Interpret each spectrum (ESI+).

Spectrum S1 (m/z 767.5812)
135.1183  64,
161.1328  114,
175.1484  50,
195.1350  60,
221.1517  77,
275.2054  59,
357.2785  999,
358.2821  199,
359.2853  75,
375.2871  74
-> [M+H]+ of C48H78O7; a weak lead is CC(CCC(=O)OC1CCC2(C)C(C1)CC(O)C1C2CCC2(C)C(C(C)CCC(=O)O)CCC12)C1CCC2C3C(O)CC4CC(O)CCC4(C)C3CCC12C or something close to it. Likely class: Steroids and steroid derivatives. tR 9.5 min.
Peaks: 135.1183 C10H15+ | 161.1328 C12H17+ | 175.1484 C13H19+ | 221.1517 C14H21O2+ | 357.2785 C24H37O2+ | 375.2871 C24H39O3+
Structure candidates for C48H78O7 [M+H]+, most likely first: CC(CCC(=O)OC1CCC2(C)C(C1)CC(O)C1C2CCC2(C)C(C(C)CCC(=O)O)CCC12)C1CCC2C3C(O)CC4CC(O)CCC4(C)C3CCC12C: 0.11 | CC(CCC(=O)OC1CCC2(C)C(C1)CC(O)C1C2CCC2(C)C(C(C)CCC(=O)O)CCC12)C1CCC2C3CC(O)C4CC(O)CCC4(C)C3CCC12C: 0.04 | not listed: 0.85

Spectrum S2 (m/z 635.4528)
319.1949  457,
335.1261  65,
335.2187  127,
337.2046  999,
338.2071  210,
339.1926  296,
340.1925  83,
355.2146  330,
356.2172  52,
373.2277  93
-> Tentative composition C33H64NO10+. What was isolated is the M+1 isotope of that ion. tR 8.2 min.

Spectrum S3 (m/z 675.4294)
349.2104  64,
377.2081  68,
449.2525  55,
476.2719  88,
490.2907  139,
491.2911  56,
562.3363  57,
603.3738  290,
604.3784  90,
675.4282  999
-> Likely formula C34H60N4O8 ([M+Na]+, ion C34H60N4NaO8+). Likely class: Peptidomimetics. tR 9.3 min.
Structure candidates for C34H60N4O8 [M+Na]+, most likely first: CC(C)CC1NC(=O)C(C(C)C)NC(=O)C(C(C)C)OC(=O)C(CC(C)C)N(C)C(=O)C(C(C)C)NC(=O)C(CC(C)C)OC1=O: 0.06 | Sporidesmolide II, CCC(C)C1N=C(O)C(C(C)C)OC(=O)C(CC(C)C)N(C)C(=O)C(C(C)C)N=C(O)C(C(C)C)OC(=O)C(CC(C)C)N=C1O: 0.05 | CC(C)CC1C(=O)OC(C(C)C)C(=O)NC(C(C)C)C(=O)N(C)C(CC(C)C)C(=O)OC(C(C)C)C(=O)NC(C(C)C)C(=O)N1C (in silico): 0.04 | CCC(C)C1C(=O)OC(C(C)C)C(=O)NC(C(C)C)C(=O)N(C)C(CC(C)C)C(=O)OC(C(C)C)C(=O)NC(C(C)C)C(=O)N1C (in silico): 0.03 | not listed: 0.82

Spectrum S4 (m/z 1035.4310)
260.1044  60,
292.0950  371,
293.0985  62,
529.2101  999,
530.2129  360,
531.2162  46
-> Composition C64H60N4NaO8+; not identified further. Much of the strong signal is not assigned to this ion. tR 7.7 min.

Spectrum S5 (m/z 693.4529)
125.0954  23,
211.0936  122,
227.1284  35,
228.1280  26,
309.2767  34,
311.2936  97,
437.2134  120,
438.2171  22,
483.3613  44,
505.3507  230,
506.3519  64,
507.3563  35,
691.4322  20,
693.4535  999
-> Tentative composition C37H66NaO10+. tR 11.0 min.
Peaks: 211.0936 C9H16NaO4+ | 227.1284 C12H19O4+ | 311.2936 C20H39O2+ | 437.2134 C21H34NaO8+ | 483.3613 C26H52NaO6+ | 693.4535 C37H66NaO10+ (precursor)

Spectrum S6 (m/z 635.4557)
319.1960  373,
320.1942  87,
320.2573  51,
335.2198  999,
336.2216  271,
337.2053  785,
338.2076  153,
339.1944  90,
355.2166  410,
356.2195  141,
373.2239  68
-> Tentative composition C33H64NO10+. What was isolated is the M+1 isotope of that ion. tR 8.1 min.

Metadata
Source given for the study: Homo sapiens
MS platform: maXis
Preparation in this study: Dust extracts analysed by reversed-phase LC on a Bruker maXis QTOF, positive mode data-dependent MS/MS, m/z 50-2000, 16 min gradient.
Material: child mattress dust
Title: Mattress Dust
